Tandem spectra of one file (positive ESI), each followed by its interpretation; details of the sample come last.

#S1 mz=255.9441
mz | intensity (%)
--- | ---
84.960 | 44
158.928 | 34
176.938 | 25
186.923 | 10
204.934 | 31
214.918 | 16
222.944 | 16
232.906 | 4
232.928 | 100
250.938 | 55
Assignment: Reads as inorganic or metal-containing ion. Observed at 9.9 min.

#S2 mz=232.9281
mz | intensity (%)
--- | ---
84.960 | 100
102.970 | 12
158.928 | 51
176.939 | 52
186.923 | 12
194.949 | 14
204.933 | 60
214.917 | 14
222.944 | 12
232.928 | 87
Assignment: Reads as inorganic or metal-containing ion. Observed at 10.0 min.

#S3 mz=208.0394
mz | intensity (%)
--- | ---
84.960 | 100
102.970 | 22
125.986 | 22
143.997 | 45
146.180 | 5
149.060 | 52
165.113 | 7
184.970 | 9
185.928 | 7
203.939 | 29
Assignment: Reads as inorganic or metal-containing ion. Observed at 10.0 min.

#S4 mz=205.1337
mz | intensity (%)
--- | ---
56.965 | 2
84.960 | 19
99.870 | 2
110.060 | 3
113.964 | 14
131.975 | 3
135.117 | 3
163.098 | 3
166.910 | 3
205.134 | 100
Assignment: No confident match or formula. Observed at 10.1 min.

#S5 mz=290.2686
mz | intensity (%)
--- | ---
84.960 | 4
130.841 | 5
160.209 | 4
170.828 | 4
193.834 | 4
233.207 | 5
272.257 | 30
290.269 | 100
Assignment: Tentative composition C16H36NO3+. Observed at 10.1 min.

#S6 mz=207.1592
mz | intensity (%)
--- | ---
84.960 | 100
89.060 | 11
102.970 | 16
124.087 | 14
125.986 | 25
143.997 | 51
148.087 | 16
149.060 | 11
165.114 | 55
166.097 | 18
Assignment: Tentative composition C10H23O4+. This spectrum alone may not be enough to confirm it. Some main peaks are unassigned, so the spectrum may be mixed. Observed at 10.1 min.

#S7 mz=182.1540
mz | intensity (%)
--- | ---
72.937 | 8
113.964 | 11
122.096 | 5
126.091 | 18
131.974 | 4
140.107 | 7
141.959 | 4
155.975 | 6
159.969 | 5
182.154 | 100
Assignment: Ion C11H20NO+, likely [M+H]+ of C11H19NO; structure open. Observed at 10.1 min.

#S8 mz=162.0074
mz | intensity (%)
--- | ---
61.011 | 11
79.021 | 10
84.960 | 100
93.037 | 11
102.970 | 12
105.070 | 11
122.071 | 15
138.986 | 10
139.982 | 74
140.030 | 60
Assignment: Reads as inorganic or metal-containing ion. Observed at 10.1 min.

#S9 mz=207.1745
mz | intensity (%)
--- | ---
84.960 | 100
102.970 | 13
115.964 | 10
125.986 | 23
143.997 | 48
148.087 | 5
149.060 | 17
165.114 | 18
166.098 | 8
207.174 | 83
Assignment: Tentative composition C14H23O+. This spectrum alone may not be enough to confirm it. Some main peaks are unassigned, so the spectrum may be mixed. Observed at 10.1 min.

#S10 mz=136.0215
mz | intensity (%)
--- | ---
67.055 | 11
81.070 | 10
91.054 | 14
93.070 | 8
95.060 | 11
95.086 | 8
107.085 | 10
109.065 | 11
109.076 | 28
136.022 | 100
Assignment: No annotation. Observed at 10.2 min.

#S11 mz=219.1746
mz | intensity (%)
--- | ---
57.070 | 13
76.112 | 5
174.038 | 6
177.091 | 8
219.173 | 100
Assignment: Ion C15H23O+, likely [M+H]+ of C15H22O; structure open. Observed at 10.2 min.

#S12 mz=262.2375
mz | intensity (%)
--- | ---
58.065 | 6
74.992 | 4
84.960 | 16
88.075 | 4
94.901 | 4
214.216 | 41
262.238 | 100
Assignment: Tentative composition C14H32NO3+. Observed at 10.2 min.
Peaks:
- 58.065 = C3H8N+
- 88.075 = C4H10NO+
- 214.216 = C13H28NO+ (CH4O2 lost)
- 262.238 = C14H32NO3+ (precursor)

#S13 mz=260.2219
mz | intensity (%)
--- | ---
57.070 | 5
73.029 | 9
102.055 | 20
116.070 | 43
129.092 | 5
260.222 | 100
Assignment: [M+H]+ of C14H29NO3; a weak lead is CCCCCCCCCCNC(C(=O)O)C(C)O or something close to it. Observed at 10.2 min.
Peaks:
- 57.070 = C4H9+
- 73.029 = C3H5O2+
- 102.055 = C4H8NO2+
- 116.070 = C5H10NO2+
- 260.222 = C14H30NO3+ (precursor)
Possible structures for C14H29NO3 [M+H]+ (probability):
- CCCCCCCCCCNC(C(=O)O)C(C)O 0.19
- CCCCCCCCC(C)NC(C(=O)O)C(C)O 0.05
- other 0.76

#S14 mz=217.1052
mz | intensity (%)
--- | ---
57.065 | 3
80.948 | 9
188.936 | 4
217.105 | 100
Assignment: Reads as inorganic or metal-containing ion. This scan alone may not settle the call. Observed at 10.2 min.

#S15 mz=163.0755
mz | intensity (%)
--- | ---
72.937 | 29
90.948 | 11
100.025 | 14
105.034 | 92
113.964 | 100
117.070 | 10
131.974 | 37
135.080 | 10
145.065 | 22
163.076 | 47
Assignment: The ion is C10H11O2+. Observed at 10.3 min.

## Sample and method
Acquired on: Q Exactive
Run details: run type: blank
Dataset: ABX 3D Mouse Plates 22-28
